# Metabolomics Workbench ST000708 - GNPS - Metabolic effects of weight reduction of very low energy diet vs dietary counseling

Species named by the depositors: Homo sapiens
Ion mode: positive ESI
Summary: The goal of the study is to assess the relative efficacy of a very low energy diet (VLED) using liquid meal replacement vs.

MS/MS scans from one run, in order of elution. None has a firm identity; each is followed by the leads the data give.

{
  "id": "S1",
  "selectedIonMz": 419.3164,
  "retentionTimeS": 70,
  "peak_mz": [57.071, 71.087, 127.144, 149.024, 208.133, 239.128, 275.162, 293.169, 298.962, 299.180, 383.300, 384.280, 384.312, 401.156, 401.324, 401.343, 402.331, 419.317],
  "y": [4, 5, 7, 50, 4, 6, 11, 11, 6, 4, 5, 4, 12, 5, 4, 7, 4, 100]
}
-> Ion C26H43O4+, likely [M+H]+ of C26H42O4; structure open.

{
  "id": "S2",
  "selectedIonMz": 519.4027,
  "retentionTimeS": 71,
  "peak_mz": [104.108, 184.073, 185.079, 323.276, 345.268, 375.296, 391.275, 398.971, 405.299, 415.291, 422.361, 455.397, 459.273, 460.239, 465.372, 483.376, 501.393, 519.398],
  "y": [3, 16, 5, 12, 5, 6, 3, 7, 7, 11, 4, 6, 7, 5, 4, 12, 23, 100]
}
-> Precursor loses H2O to 501.393. Fragments with one fitting formula: 104.108 C5H14NO+.

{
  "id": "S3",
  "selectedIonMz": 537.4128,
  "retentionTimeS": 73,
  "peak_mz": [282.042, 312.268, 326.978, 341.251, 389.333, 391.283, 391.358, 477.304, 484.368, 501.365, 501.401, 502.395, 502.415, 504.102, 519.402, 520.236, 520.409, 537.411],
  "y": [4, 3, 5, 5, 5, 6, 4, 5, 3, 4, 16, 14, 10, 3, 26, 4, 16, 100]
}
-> Best ion formula, uncertain: C30H58NaO6+.

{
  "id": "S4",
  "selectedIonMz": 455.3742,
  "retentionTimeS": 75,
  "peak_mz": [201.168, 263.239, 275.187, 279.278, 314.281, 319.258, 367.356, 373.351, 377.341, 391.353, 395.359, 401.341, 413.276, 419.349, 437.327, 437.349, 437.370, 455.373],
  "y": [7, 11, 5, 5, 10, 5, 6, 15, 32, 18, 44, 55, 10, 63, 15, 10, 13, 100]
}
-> Best ion formula, uncertain: C27H51O5+. (p = 0.58).
Peaks: 275.187: C14H27O5+ | 367.356: C24H47O2+ (loss of C3H4O3) | 377.341: C25H45O2+ (loss of C2H6O3) | 401.341: C27H45O2+ (loss of 3 H2O) | 419.349: C27H47O3+ (loss of 2 H2O) | 455.373: C27H51O5+ (precursor)

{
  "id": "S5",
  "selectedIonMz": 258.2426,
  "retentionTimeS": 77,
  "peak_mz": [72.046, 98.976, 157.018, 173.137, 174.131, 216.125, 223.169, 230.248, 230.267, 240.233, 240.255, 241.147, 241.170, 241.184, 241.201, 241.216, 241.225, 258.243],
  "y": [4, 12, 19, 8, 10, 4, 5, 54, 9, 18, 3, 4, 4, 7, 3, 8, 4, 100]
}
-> Ion C15H32NO2+, likely [M+H]+ of C15H31NO2; structure open. This scan alone may not settle the call. (p = 0.83).
Peaks: 230.248: C14H32NO+ (loss of CO) | 240.233: C15H30NO+ (loss of H2O) | 241.216: C15H29O2+ (loss of NH3) | 258.243: C15H32NO2+ (precursor)

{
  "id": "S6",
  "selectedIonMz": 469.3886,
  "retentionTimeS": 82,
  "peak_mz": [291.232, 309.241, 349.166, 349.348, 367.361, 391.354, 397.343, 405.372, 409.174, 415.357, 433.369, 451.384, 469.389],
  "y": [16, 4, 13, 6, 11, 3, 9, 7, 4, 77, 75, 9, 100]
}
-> Ion C28H53O5+, likely [M+H]+ of C28H52O5; structure open. (p = 0.87).
Peaks: 309.241: C19H33O3+ | 391.354: C26H47O2+ (loss of C2H6O3) | 405.372: C27H49O2+ (loss of CH2O2 + H2O) | 415.357: C28H47O2+ (loss of 3 H2O) | 433.369: C28H49O3+ (loss of 2 H2O) | 469.389: C28H53O5+ (precursor)

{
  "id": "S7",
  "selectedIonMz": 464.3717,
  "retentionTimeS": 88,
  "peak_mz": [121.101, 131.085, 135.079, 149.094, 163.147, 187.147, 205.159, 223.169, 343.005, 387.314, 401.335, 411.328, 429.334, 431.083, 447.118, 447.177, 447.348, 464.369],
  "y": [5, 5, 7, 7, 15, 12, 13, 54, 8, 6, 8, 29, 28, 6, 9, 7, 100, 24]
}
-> Ion C28H50NO4+, likely [M+NH4]+ of C28H46O4; structure open. (p = 0.75).
Peaks: 121.101: C9H13+ | 131.085: C10H11+ | 135.079: C9H11O+ | 163.147: C12H19+ | 187.147: C14H19+ | 205.159: C14H21O+ | 223.169: C14H23O2+ | 411.328: C28H43O2+ (loss of 2 H2O + NH3) | 429.334: C28H45O3+ (loss of H2O + NH3) | 447.348: C28H47O4+ (loss of NH3) | 464.369: C28H50NO4+ (precursor)

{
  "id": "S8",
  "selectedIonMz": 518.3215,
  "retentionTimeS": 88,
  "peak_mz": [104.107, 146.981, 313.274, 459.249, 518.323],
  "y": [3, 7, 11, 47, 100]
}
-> Tentatively the lipid LPC 16:0 (C24H50NO7P, [M+Na]+). (p = 0.63).
Peaks: 104.107: C5H14NO+ | 146.981: C2H5NaO4P+ | 313.274: C19H37O3+ | 459.249: C21H41NaO7P+ (loss of C3H9N) | 518.323: C24H50NNaO7P+ (precursor)

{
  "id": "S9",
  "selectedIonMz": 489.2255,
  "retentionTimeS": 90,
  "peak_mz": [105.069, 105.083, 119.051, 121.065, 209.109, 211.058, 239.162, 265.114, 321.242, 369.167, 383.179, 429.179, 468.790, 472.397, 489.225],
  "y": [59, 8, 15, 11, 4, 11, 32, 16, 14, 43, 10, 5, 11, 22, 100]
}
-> Fragments with one fitting formula: 121.065 C8H9O+, 105.069 C8H9+.

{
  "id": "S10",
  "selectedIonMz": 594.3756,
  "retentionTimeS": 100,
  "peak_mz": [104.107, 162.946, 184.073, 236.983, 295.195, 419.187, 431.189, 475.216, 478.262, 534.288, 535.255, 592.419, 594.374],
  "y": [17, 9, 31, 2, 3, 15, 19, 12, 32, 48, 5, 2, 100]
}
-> Composition C29H57NO9P+; not identified further.

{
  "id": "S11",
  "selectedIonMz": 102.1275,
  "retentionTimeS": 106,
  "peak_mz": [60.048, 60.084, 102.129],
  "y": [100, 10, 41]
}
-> Best ion formula, uncertain: C6H16N+. Some main peaks are unassigned, so the spectrum may be mixed.

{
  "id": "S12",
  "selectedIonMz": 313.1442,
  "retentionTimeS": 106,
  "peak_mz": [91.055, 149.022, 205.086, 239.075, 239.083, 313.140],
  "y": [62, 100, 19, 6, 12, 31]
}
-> Composition C19H21O4+; not identified further. This scan alone may not settle the call.

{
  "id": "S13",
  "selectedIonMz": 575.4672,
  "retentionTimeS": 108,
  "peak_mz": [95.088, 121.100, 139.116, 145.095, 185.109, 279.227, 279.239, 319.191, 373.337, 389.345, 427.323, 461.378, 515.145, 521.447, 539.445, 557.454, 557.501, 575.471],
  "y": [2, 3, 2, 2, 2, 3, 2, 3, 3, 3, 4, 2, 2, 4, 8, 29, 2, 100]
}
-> Precursor loses H2O to 557.454, 2 H2O to 539.445. Fragments with one fitting formula: 121.100 C9H13+.

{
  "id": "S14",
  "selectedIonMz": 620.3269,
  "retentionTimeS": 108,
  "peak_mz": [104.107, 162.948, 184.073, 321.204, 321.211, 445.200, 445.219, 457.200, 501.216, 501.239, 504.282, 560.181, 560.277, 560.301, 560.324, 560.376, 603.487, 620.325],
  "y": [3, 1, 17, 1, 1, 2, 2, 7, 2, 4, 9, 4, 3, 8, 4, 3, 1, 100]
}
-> Precursor loses C2H4O2 to 560.301. Fragments with one fitting formula: 104.107 C5H14NO+.

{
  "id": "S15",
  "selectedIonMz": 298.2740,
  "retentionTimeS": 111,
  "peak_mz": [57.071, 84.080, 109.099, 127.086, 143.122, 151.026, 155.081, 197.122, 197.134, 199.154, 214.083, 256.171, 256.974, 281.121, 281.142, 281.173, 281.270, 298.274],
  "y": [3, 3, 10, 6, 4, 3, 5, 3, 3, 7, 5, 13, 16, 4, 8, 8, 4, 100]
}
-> Best ion formula, uncertain: C18H36NO2+.

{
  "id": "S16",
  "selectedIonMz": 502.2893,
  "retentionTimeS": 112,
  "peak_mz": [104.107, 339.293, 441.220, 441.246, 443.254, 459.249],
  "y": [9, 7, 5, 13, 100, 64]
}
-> Likely the lipid LPE 18:1 (C23H46NO7P, [M+Na]+). (p = 0.77).
Peaks: 104.107: C5H14NO+ | 459.249: C21H41NaO7P+ (loss of C2H5N)

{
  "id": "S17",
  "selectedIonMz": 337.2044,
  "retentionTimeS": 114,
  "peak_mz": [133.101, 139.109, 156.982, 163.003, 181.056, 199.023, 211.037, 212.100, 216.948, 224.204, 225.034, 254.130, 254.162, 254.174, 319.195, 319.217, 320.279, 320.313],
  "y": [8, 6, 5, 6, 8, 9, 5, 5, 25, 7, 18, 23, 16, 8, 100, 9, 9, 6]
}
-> Fragments with one fitting formula: 133.101 C10H13+. Candidate ion formulas, none certain: C18H30N2O2P+ 0.11.

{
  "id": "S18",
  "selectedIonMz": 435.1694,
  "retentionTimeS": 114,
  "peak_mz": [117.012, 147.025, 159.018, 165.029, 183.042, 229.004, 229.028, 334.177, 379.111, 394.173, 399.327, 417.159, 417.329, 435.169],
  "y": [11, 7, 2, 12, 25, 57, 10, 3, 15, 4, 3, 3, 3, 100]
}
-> Best ion formula, uncertain: C19H33O7P2+. This scan alone may not settle the call.

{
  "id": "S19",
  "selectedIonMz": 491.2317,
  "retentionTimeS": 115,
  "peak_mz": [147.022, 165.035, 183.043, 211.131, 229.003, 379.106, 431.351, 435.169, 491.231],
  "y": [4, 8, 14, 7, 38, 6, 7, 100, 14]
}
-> Best ion formula, uncertain: C23H41O7P2+. (p = 0.59).
Peaks: 229.003: C5H11O6P2+ | 379.106: C15H25O7P2+ | 435.169: C19H33O7P2+ (loss of C4H8) | 491.231: C23H41O7P2+ (precursor)

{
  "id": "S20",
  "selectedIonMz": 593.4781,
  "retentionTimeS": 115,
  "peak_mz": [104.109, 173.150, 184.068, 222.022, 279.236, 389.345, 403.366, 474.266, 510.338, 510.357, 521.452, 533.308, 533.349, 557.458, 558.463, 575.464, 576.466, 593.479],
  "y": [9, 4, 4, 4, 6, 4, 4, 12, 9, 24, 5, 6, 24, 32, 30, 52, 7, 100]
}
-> Best ion formula, uncertain: C36H65O6+. (p = 0.84).
Peaks: 557.458: C36H61O4+ (loss of 2 H2O) | 558.463: C36H62O4+• | 575.464: C36H63O5+ (loss of H2O) | 593.479: C36H65O6+ (precursor)

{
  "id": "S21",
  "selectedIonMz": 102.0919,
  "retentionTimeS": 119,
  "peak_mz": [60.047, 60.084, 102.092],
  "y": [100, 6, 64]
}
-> Best ion formula, uncertain: C5H12NO+. Some main peaks are unassigned, so the spectrum may be mixed.

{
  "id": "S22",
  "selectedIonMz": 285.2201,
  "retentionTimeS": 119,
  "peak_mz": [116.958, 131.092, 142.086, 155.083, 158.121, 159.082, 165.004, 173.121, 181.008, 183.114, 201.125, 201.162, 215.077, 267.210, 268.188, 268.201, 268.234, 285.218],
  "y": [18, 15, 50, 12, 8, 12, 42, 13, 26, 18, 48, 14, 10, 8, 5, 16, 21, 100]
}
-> Precursor loses H2O to 267.210.

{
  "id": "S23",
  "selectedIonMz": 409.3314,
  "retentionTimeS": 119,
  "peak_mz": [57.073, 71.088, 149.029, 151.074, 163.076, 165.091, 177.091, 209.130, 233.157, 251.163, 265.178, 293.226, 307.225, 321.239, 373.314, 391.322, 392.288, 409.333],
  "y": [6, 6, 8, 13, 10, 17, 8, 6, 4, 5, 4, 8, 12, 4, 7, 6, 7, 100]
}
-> Best ion formula, uncertain: C25H45O4+.

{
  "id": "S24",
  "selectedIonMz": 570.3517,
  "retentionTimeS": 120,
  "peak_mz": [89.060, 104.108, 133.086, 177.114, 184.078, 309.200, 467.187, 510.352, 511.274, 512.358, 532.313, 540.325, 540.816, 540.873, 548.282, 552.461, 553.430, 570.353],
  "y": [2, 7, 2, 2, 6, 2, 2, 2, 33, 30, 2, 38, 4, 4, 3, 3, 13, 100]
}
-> Best ion formula, uncertain: C28H54NNaO7P+. This scan alone may not settle the call.

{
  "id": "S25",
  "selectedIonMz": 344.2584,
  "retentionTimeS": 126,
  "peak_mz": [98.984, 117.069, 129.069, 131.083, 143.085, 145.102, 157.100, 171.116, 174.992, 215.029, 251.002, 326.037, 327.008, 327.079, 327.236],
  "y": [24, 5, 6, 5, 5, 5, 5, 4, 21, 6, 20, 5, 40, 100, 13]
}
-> Composition C22H34NO2+; not identified further. This scan alone may not settle the call. Some main peaks are unassigned, so the spectrum may be mixed.
